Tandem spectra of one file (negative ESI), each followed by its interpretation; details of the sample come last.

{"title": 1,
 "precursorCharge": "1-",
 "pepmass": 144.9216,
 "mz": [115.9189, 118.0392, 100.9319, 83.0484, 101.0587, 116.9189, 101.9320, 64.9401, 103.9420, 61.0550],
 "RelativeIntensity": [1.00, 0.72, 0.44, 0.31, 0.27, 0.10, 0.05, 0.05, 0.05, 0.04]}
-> Likely inorganic or metal-containing ion. A better scan would help confirm this. (p = 0.77). RT 12.9 min. Energy setting: 30.

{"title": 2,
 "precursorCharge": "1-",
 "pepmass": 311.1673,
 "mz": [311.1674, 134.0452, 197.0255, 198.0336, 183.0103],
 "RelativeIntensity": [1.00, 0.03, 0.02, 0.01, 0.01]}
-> Fragments: 197.0255 C9H9O3S-, 183.0103 C8H7O3S-. The ion is C17H27O3S-. Likely class: Benzene and substituted derivatives. (p = 0.98). RT 12.9 min. Energy setting: 30.

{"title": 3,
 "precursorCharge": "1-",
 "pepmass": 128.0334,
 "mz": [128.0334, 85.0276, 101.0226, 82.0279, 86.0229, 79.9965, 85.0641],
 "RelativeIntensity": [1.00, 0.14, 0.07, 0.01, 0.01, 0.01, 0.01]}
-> Precursor loses HCN to 101.0226, HNCO to 85.0276. No confident formula. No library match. RT 13.0 min. Energy setting: 30.

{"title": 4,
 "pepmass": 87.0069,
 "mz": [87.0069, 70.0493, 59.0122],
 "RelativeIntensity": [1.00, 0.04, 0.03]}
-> Likely inorganic or metal-containing ion. A better scan would help confirm this. (p = 0.78). RT 13.0 min. Energy setting: 30.

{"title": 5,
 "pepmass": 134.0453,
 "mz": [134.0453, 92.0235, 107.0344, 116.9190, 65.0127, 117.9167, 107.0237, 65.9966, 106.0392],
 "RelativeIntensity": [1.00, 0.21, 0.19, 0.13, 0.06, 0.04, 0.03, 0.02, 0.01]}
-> Precursor loses HCN to 107.0344. No confident formula. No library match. RT 13.0 min. Energy setting: 30.

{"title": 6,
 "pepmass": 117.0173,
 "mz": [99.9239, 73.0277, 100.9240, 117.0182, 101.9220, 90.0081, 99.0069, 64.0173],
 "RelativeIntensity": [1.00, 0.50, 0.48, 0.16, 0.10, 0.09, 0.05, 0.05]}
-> Likely inorganic or metal-containing ion. (p = 0.80) The spectrum may be mixed. RT 13.0 min. Energy setting: 30.

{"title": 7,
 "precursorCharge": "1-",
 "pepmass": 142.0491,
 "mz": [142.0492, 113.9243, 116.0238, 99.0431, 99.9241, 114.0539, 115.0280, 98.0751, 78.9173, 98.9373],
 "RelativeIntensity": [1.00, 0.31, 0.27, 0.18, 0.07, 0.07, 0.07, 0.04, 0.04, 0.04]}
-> Precursor loses CO to 114.0539, HNCO to 99.0431. No confident formula. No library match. RT 13.0 min. Energy setting: 30.

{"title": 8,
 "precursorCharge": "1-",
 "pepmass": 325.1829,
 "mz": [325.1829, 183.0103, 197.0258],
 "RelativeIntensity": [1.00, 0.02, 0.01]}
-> Fragments: 197.0258 C9H9O3S-, 183.0103 C8H7O3S-. Tentatively 4-dodecan-3-ylbenzenesulfonic acid, CCCCCCCCCC(CC)c1ccc(S(=O)(=O)O)cc1 or a related isomer (C18H30O3S, [M-H]-). Likely class: Benzene and substituted derivatives. (p = 0.51). RT 13.0 min. Energy setting: 30.
Candidates for C18H30O3S [M-H]-, with the chance of each: 4-dodecan-3-ylbenzenesulfonic acid, CCCCCCCCCC(CC)c1ccc(S(=O)(=O)O)cc1, p=11%; 4-dodecan-4-ylbenzenesulfonic acid, CCCCCCCCC(CCC)c1ccc(S(=O)(=O)O)cc1, p=7%; 4-dodecan-5-ylbenzenesulfonic acid, CCCCCCCC(CCCC)c1ccc(S(=O)(=O)O)cc1, p=6%; 4-dodecan-6-ylbenzenesulfonic acid, CCCCCCC(CCCCC)c1ccc(S(=O)(=O)O)cc1, p=4%; not listed, p=72%

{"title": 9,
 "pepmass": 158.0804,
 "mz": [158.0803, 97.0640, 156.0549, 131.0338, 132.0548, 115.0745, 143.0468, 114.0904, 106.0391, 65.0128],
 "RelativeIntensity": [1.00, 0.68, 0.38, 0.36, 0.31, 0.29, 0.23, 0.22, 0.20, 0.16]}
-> Precursor loses HNCO to 115.0745, CO2 to 114.0904. No confident formula. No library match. RT 13.0 min. Energy setting: 30.

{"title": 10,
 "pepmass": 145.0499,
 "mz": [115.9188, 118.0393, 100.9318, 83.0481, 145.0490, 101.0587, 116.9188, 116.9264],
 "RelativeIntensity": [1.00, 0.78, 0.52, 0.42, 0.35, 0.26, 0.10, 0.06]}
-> The ion is C6H9O4-. Some main peaks are unassigned, so the spectrum may be mixed. The spectrum may be mixed. RT 13.0 min. Energy setting: 30.

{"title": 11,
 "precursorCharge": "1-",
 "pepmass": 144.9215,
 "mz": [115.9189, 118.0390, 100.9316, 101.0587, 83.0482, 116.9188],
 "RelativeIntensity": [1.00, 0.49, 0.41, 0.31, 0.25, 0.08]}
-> Likely inorganic or metal-containing ion. A better scan would help confirm this. (p = 0.78). RT 13.0 min. Energy setting: 30.

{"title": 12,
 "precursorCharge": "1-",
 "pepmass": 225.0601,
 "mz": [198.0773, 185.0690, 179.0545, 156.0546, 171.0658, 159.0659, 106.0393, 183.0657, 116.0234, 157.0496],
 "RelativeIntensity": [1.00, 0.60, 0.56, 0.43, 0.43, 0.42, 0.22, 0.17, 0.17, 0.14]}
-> Precursor loses CH2O2 to 179.0545. No confident formula. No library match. RT 13.0 min. Energy setting: 30.

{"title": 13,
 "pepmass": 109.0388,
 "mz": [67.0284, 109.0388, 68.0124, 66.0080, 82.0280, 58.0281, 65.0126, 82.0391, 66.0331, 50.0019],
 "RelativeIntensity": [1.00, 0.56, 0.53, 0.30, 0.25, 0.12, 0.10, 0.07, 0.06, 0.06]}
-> Precursor loses HCN to 82.0280, C2H2O to 67.0284. No confident formula. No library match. RT 13.0 min. Energy setting: 30.

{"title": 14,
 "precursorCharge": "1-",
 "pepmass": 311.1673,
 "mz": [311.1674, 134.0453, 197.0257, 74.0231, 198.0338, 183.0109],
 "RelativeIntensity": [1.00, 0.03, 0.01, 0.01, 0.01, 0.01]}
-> Peaks explained: 197.0257 C9H9O3S-, 183.0109 C8H7O3S-. Ion C17H27O3S-, likely [M-H]- of C17H28O3S; structure open. RT 13.0 min. Energy setting: 30.

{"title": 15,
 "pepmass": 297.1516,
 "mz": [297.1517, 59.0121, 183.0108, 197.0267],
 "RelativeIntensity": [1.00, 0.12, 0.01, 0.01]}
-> The ion is C16H25O3S-. A better scan would help confirm this. RT 13.0 min. Energy setting: 30.

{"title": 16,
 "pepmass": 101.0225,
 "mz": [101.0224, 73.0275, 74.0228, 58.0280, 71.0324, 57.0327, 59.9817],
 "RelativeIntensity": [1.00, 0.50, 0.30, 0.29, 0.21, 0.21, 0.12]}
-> Precursor loses CO to 73.0275, CO2 to 57.0327. No confident formula. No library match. The spectrum may be mixed. RT 13.1 min. Energy setting: 30.

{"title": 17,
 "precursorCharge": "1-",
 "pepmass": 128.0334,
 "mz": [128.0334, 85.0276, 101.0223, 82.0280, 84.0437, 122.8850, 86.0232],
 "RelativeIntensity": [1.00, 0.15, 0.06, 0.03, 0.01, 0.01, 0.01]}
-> Precursor loses HCN to 101.0223, HNCO to 85.0276, CH2O2 to 82.0280. No confident formula. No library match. RT 13.1 min. Energy setting: 30.

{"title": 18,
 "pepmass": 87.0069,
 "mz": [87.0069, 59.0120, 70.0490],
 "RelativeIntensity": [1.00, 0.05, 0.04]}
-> Likely inorganic or metal-containing ion. A better scan would help confirm this. (p = 0.78). RT 13.1 min. Energy setting: 30.

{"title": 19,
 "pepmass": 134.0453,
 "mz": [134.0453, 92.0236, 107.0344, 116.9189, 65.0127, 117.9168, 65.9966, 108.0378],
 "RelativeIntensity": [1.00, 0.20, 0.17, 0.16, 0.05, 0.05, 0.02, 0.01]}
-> Precursor loses HCN to 107.0344. The ion is C4H8NO4-. May be an in-source fragment. RT 13.1 min. Energy setting: 30.

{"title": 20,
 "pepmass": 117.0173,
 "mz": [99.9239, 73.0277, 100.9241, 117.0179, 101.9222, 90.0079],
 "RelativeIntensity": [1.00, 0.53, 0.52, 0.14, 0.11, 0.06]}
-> Likely inorganic or metal-containing ion. (p = 0.80) The spectrum may be mixed. RT 13.1 min. Energy setting: 30.

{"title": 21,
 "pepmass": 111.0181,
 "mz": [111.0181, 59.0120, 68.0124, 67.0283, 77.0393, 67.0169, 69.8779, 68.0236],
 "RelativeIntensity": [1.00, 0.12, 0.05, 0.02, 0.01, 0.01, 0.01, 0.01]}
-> Precursor loses HNCO to 68.0124, CO2 to 67.0283. No confident formula. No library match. RT 13.1 min. Energy setting: 30.

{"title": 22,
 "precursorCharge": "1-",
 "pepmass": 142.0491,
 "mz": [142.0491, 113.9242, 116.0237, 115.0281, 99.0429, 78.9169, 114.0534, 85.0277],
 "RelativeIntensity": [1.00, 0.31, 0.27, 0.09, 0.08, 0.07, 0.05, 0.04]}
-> Precursor loses CO to 114.0534, HNCO to 99.0429. No confident formula. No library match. RT 13.1 min. Energy setting: 30.

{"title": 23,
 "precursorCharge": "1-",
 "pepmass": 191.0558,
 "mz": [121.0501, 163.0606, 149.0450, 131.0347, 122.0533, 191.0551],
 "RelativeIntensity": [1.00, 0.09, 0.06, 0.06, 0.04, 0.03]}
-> Ion formula probably C7H11O6-. This ion alone may not settle the call. (p = 0.81). RT 13.1 min. Energy setting: 30.

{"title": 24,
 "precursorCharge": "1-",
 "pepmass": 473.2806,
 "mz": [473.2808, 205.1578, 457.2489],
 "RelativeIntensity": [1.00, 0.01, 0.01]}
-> Ion C28H42O4P-, likely [M-H]- of C28H43O4P; structure open. A better scan would help confirm this. (p = 0.91). RT 13.1 min. Energy setting: 30.
Candidates for C28H43O4P [M-H]-, with the chance of each: bis(3,5-ditert-butyl-4-hydroxyphenyl)phosphinic acid, CC(C)(C)c1cc(P(=O)(O)c2cc(C(C)(C)C)c(O)c(C(C)(C)C)c2)cc(C(C)(C)C)c1O, p=15%; bis(2,4-ditert-butylphenyl) hydrogen phosphate, CC(C)(C)c1ccc(OP(=O)(O)Oc2ccc(C(C)(C)C)cc2C(C)(C)C)c(C(C)(C)C)c1, p=14%; CC(C)(C)CC(C)(C)c1ccc(OP(=O)(O)Oc2ccc(C(C)(C)CC(C)(C)C)cc2)cc1, p=5%; bis(4-octylphenyl) hydrogen phosphate, CCCCCCCCc1ccc(OP(=O)(O)Oc2ccc(CCCCCCCC)cc2)cc1, p=4%; not listed, p=62%

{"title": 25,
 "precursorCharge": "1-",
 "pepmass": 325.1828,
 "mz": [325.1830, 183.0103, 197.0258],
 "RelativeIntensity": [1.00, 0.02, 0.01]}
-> Fragment formulas: 197.0258 C9H9O3S-, 183.0103 C8H7O3S-. Tentatively 4-dodecan-3-ylbenzenesulfonic acid, CCCCCCCCCC(CC)c1ccc(S(=O)(=O)O)cc1 or a related isomer (C18H30O3S, [M-H]-). Likely class: Benzene and substituted derivatives. (p = 0.51). RT 13.1 min. Energy setting: 30.
Candidates for C18H30O3S [M-H]-, with the chance of each: 4-dodecan-3-ylbenzenesulfonic acid, CCCCCCCCCC(CC)c1ccc(S(=O)(=O)O)cc1, p=11%; 4-dodecan-4-ylbenzenesulfonic acid, CCCCCCCCC(CCC)c1ccc(S(=O)(=O)O)cc1, p=7%; 4-dodecan-5-ylbenzenesulfonic acid, CCCCCCCC(CCCC)c1ccc(S(=O)(=O)O)cc1, p=6%; 4-dodecan-6-ylbenzenesulfonic acid, CCCCCCC(CCCCC)c1ccc(S(=O)(=O)O)cc1, p=4%; not listed, p=72%

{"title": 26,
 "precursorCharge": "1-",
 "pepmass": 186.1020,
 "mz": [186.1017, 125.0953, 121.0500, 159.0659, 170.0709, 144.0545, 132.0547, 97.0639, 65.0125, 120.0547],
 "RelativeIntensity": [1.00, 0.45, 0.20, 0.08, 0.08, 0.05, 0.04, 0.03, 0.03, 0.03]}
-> Precursor loses C3H6 to 144.0545. No confident formula. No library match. RT 13.1 min. Energy setting: 30.

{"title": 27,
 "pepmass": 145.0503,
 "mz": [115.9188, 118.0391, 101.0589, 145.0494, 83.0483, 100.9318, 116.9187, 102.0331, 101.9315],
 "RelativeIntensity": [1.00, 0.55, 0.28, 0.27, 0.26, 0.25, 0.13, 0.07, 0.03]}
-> The ion is C6H9O4-. Some main peaks are unassigned, so the spectrum may be mixed. The spectrum may be mixed. RT 13.1 min. Energy setting: 30.

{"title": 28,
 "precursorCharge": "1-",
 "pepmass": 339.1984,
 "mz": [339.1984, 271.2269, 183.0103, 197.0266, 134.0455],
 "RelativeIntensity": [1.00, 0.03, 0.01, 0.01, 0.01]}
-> The ion is C19H31O3S-. A better scan would help confirm this. RT 13.1 min. Energy setting: 30.

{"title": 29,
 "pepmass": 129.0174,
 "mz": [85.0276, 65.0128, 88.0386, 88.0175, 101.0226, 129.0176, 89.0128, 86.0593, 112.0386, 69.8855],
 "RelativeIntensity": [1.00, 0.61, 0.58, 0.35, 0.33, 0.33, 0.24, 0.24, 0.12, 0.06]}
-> Precursor loses CO to 101.0226, CO2 to 85.0276. No confident formula. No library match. The spectrum may be mixed. RT 13.1 min. Energy setting: 30.

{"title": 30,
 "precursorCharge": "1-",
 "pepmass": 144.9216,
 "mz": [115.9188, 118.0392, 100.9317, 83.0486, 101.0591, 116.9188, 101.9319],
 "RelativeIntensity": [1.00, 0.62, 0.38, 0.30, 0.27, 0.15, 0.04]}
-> Likely inorganic or metal-containing ion. A better scan would help confirm this. (p = 0.78). RT 13.1 min. Energy setting: 30.

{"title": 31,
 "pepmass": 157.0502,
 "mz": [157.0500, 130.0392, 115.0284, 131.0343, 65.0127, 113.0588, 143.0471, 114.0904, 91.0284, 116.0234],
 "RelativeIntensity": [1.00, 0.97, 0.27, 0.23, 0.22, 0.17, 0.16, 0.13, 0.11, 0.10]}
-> Ion formula probably C7H9O4-. This spectrum alone may not be enough to confirm it. Some main peaks are unassigned, so the spectrum may be mixed. RT 13.1 min. Energy setting: 30.

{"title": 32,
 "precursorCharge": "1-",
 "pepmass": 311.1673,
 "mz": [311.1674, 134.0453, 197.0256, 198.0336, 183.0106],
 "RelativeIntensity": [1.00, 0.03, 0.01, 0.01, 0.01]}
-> Assigned ions: 197.0256 C9H9O3S-, 183.0106 C8H7O3S-. The ion is C17H27O3S-. Likely class: Benzene and substituted derivatives. (p = 0.98). RT 13.1 min. Energy setting: 30.

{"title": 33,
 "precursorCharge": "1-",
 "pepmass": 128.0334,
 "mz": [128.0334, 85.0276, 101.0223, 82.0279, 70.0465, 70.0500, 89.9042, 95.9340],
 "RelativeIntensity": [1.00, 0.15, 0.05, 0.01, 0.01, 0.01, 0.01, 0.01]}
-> Precursor loses HCN to 101.0223, HNCO to 85.0276. No confident formula. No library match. RT 13.2 min. Energy setting: 30.

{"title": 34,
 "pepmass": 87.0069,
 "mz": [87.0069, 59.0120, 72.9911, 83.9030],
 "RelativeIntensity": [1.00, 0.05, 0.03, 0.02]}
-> Likely inorganic or metal-containing ion. A better scan would help confirm this. (p = 0.78). RT 13.2 min. Energy setting: 30.

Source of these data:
Sample origin: Homo sapiens
Sample: genotype: wild type (negative control shRNA); material: colorectal cancer cells; strain: RKO; time: 72 h pyruvate deprivation; method: negative mode, HSS T3 reversed phase; treatment: nicotinamide 10 mM for 6 h, then pyruvate deprivation
Study: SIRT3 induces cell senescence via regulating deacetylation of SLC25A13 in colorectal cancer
